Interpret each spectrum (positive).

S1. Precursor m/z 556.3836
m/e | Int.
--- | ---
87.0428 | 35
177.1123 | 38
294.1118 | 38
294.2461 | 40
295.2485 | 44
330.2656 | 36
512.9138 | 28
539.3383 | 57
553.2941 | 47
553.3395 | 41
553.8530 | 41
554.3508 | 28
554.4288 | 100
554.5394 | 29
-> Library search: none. No confident formula. Small ions: 87.0428 C4H7O2+. Elutes at 9.6 min.

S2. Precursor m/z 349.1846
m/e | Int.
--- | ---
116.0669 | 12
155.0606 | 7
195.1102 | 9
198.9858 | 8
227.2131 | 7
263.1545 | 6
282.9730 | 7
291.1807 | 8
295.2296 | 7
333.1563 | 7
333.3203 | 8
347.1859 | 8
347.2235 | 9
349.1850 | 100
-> Ion formula probably C18H23F2N4O+. This scan alone may not settle the call. Elutes at 10.3 min.

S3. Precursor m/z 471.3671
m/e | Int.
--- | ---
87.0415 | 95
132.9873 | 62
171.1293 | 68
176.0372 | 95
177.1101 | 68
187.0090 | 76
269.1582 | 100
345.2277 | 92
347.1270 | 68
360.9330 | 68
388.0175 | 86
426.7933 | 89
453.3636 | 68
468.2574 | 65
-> Ion formula probably C27H51O6+. Elutes at 10.4 min.

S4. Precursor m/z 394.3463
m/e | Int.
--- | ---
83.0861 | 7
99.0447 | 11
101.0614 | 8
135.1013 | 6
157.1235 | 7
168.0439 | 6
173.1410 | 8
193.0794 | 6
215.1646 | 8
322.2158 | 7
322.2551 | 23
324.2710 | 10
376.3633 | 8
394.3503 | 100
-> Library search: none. No confident formula. Small ions: 135.1013 C6H15O3+, 99.0447 C5H7O2+, 83.0861 C6H11+. Elutes at 9.0 min.

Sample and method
MS platform: maXis
Study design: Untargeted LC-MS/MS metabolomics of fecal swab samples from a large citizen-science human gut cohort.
This injection: run type: blank
Data set: AmericanGut3K dataset
Accession: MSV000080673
